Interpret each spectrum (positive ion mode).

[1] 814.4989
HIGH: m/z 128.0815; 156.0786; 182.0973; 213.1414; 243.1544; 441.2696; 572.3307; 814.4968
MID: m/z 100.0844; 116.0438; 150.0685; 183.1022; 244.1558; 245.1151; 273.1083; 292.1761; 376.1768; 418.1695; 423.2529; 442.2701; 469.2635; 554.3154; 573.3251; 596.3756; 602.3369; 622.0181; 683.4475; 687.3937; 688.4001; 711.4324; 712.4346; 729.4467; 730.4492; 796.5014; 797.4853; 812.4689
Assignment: By mass alone: 128.0815 C5H10N3O+. tR 1.1 min.

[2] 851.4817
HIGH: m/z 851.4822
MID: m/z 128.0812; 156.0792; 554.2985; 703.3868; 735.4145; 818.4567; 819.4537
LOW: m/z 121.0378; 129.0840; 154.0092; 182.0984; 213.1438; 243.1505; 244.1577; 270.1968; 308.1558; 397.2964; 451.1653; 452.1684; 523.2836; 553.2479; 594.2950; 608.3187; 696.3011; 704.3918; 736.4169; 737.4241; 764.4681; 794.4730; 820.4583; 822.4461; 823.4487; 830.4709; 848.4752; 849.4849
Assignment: Precursor loses C2H4 to 823.4487, CH4O to 819.4537. tR 2.4 min.

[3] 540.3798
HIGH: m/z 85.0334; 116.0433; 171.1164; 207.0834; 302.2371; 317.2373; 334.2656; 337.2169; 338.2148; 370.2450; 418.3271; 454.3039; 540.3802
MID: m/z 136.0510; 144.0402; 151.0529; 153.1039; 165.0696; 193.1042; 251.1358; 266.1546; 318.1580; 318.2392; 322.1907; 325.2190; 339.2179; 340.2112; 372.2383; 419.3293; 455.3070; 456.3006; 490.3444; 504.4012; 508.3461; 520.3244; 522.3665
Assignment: Precursor loses HCl to 504.4012. By mass alone: 171.1164 C13H15+. tR 3.4 min.

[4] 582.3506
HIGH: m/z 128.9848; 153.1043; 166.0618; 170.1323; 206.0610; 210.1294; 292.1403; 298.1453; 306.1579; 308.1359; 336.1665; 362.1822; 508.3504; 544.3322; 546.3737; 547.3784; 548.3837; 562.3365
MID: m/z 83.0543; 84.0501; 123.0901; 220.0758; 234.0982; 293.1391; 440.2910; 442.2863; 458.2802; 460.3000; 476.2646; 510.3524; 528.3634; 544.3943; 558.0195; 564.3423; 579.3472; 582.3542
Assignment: Precursor loses HCl to 546.3737, C2H2O3 to 508.3504. tR 3.7 min.

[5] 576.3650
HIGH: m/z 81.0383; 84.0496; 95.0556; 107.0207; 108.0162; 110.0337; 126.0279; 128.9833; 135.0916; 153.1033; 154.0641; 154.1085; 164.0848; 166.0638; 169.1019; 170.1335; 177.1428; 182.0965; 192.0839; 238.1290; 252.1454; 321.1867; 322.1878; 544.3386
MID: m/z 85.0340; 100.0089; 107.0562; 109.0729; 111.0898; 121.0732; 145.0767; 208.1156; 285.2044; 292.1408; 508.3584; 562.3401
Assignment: Precursor loses CH4O to 544.3386. By mass alone: 135.0916 C8H11N2+. tR 3.8 min.

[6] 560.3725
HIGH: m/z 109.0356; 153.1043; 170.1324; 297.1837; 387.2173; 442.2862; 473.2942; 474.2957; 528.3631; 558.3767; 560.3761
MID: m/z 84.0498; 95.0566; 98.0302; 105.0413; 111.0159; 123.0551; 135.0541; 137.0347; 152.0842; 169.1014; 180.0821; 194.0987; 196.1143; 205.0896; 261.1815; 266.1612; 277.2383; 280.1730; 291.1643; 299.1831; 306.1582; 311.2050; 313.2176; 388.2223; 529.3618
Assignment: By mass alone: 169.1014 C13H13+, 123.0551 C6H7N2O+. tR 4.1 min.

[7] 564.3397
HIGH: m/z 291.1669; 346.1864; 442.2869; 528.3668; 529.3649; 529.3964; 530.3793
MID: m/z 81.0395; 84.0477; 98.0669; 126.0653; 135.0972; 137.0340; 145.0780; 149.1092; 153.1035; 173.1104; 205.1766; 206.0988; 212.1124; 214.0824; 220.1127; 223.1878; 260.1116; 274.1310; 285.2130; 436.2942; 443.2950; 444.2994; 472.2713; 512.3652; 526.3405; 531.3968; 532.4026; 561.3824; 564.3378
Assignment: By mass alone: 137.0340 C6H5N2O2+. tR 4.2 min.

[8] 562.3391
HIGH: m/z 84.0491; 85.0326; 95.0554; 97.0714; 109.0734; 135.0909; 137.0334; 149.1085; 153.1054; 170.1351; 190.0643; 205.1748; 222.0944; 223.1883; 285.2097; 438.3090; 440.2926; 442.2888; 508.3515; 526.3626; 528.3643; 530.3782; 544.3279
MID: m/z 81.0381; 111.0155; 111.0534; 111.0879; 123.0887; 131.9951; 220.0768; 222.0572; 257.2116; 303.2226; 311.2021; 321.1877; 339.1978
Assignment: Precursor loses H2O to 544.3279, HCl to 526.3626. tR 4.5 min.

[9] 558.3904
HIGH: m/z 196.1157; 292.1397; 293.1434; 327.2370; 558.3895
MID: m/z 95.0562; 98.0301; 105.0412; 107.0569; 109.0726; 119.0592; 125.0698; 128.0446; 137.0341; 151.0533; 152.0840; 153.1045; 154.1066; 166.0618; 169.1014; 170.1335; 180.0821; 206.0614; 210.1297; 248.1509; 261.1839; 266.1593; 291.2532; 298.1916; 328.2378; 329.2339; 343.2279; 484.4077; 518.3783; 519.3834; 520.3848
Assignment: By mass alone: 169.1014 C13H13+, 137.0341 C6H5N2O2+. tR 4.6 min.

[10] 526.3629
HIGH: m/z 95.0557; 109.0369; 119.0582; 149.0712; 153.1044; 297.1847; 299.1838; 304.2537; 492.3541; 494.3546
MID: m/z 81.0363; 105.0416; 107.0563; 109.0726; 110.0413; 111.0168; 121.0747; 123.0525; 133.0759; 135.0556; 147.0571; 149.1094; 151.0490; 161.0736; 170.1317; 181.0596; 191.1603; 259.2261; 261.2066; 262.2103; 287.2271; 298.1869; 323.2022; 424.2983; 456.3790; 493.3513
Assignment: By mass alone: 133.0759 C8H9N2+. tR 4.6 min.

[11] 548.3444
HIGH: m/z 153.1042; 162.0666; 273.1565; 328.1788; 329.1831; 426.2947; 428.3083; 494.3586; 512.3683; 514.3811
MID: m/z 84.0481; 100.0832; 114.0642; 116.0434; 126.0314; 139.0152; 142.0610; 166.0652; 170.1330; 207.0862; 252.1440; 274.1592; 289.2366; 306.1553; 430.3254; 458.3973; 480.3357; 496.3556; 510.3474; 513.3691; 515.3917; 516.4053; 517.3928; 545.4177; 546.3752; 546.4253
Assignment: By mass alone: 142.0610 C5H8N3O2+. tR 4.7 min.

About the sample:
Sample origin: Moorena bouillonii
Acquired on: impact HD
Material: cyanobacterial biomass
Shrimp association: nonshrimp
Latitude and longitude as deposited: 13.44 N, 144.64 E
Extract: dichloromethane-methanol (2:1)
Setting: Guam
Title: Moorena bouillonii extracts
Repository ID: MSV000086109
